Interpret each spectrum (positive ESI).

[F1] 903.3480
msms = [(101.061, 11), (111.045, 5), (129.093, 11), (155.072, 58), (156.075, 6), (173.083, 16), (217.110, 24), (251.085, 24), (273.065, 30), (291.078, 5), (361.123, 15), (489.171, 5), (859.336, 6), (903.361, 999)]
Small ions: 129.093 C7H13O2+, 111.045 C6H7O2+. No confident formula. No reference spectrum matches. Retention 332 s.

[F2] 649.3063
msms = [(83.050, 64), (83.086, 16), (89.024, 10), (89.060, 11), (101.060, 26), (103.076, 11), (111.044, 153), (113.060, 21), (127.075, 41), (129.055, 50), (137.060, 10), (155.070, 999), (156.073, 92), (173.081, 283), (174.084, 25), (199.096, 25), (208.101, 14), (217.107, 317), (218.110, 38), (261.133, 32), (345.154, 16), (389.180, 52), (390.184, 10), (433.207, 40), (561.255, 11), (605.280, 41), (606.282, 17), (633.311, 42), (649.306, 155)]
Main product ions: 217.107 C10H17O5+, 173.081 C8H13O4+, 111.044 C6H7O2+, 83.050 C5H7O+. Ion formula probably C30H49O15+. Retention 333 s.
Structure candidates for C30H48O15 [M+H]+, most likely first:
- O=C1CCCCC(=O)OCCOCCOC(=O)CCCCC(=O)OCCOCCOC(=O)CCCCC(=O)OCCOCCO1 (in silico) (0.22)
- not listed (0.78)

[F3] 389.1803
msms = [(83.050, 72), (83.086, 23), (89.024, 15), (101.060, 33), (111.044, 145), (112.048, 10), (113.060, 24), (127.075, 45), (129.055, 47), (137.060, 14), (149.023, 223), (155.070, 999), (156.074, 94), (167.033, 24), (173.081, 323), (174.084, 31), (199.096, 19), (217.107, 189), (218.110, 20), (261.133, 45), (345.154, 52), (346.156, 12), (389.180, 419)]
Assigned ions: 217.107 C10H17O5+, 173.081 C8H13O4+, 149.023 C8H5O3+. Tentatively 1,4,7,14,17-pentaoxacyclotricosane-8,13,18,23-tetrone, O=C1CCCCC(=O)OCCOC(=O)CCCCC(=O)OCCOCCO1 (C18H28O9, [M+H]+). Retention 334 s.
Structure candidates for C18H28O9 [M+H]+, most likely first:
- 1,4,7,14,17-pentaoxacyclotricosane-8,13,18,23-tetrone, O=C1CCCCC(=O)OCCOC(=O)CCCCC(=O)OCCOCCO1 (0.65)
- not listed (0.35)

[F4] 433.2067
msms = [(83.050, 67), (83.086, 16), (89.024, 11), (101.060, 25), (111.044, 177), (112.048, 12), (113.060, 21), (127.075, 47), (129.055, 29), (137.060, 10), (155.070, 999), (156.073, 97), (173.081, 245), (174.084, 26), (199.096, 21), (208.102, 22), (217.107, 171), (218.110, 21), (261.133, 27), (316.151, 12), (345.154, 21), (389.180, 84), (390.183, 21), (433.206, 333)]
Fragment formulas: 217.107 C10H17O5+, 173.081 C8H13O4+, 111.044 C6H7O2+. Tentatively 1,4,7,14,17,20-hexaoxacyclohexacosane-8,13,21,26-tetrone, O=C1CCCCC(=O)OCCOCCOC(=O)CCCCC(=O)OCCOCCO1 (C20H32O10, [M+H]+). Class: Carboxylic acids and derivatives. Retention 335 s.
Structure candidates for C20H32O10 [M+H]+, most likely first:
- 1,4,7,14,17,20-hexaoxacyclohexacosane-8,13,21,26-tetrone, O=C1CCCCC(=O)OCCOCCOC(=O)CCCCC(=O)OCCOCCO1 (0.67)
- not listed (0.33)

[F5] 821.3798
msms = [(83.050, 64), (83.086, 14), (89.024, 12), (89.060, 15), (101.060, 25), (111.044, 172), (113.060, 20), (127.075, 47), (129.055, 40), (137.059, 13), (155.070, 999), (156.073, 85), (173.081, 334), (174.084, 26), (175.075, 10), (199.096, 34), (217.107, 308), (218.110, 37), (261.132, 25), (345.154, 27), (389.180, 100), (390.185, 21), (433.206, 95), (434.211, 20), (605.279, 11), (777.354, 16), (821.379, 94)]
Main product ions: 389.180 C18H29O9+, 217.107 C10H17O5+, 173.081 C8H13O4+, 127.075 C7H11O2+, 111.044 C6H7O2+, 83.050 C5H7O+. Ion formula probably C38H61O19+. Retention 335 s.
Structure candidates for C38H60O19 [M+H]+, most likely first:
- O=C1CCCCC(=O)OCCOCCOC(=O)CCCCC(=O)OCCOC(=O)CCCCC(=O)OCCOCCOC(=O)CCCCC(=O)OCCOCCO1 (in silico) (0.18)
- not listed (0.82)

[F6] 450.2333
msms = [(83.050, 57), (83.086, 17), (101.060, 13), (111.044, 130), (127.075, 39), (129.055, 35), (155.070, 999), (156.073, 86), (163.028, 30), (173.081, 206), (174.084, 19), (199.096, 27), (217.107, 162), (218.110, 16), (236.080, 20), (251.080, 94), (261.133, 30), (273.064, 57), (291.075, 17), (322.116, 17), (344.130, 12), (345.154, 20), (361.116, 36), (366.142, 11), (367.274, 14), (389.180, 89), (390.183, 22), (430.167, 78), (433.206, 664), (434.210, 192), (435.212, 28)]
Precursor loses NH3 to 433.206. Main product ions: 433.206 C20H33O10+, 389.180 C18H29O9+, 217.107 C10H17O5+, 173.081 C8H13O4+, 111.044 C6H7O2+, 83.050 C5H7O+. [M+NH4]+ of C20H32O10, probably 1,4,7,14,17,20-hexaoxacyclohexacosane-8,13,21,26-tetrone, O=C1CCCCC(=O)OCCOCCOC(=O)CCCCC(=O)OCCOCCO1. Class: Carboxylic acids and derivatives. Retention 336 s.
Structure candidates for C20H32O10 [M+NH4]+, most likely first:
- 1,4,7,14,17,20-hexaoxacyclohexacosane-8,13,21,26-tetrone, O=C1CCCCC(=O)OCCOCCOC(=O)CCCCC(=O)OCCOCCO1 (0.73)
- not listed (0.27)

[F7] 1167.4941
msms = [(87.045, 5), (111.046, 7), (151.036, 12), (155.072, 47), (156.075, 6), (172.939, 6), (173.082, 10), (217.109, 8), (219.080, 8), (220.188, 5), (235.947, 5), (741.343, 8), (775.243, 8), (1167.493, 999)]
Small ions: 111.046 C6H7O2+, 87.045 C4H7O2+. No confident formula. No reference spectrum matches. Retention 339 s.

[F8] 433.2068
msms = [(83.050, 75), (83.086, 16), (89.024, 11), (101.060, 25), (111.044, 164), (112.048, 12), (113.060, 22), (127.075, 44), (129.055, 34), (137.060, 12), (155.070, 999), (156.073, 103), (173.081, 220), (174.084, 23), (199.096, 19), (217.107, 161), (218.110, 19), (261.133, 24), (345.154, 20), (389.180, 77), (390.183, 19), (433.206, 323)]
Fragment formulas: 217.107 C10H17O5+, 173.081 C8H13O4+, 111.044 C6H7O2+. Tentatively 1,4,7,14,17,20-hexaoxacyclohexacosane-8,13,21,26-tetrone, O=C1CCCCC(=O)OCCOCCOC(=O)CCCCC(=O)OCCOCCO1 (C20H32O10, [M+H]+). Class: Carboxylic acids and derivatives. Retention 340 s.
Structure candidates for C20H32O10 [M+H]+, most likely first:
- 1,4,7,14,17,20-hexaoxacyclohexacosane-8,13,21,26-tetrone, O=C1CCCCC(=O)OCCOCCOC(=O)CCCCC(=O)OCCOCCO1 (0.67)
- not listed (0.33)

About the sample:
Organism or sample type: Homo sapiens
Acquired on: Q Exactive
Preparation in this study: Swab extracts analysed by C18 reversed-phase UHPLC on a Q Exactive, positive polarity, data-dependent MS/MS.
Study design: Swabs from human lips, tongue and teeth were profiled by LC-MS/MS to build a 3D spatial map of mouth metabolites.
Method: C18 RP-UHPLC, Q Exactive, positive mode
Material: mouth swab
Study: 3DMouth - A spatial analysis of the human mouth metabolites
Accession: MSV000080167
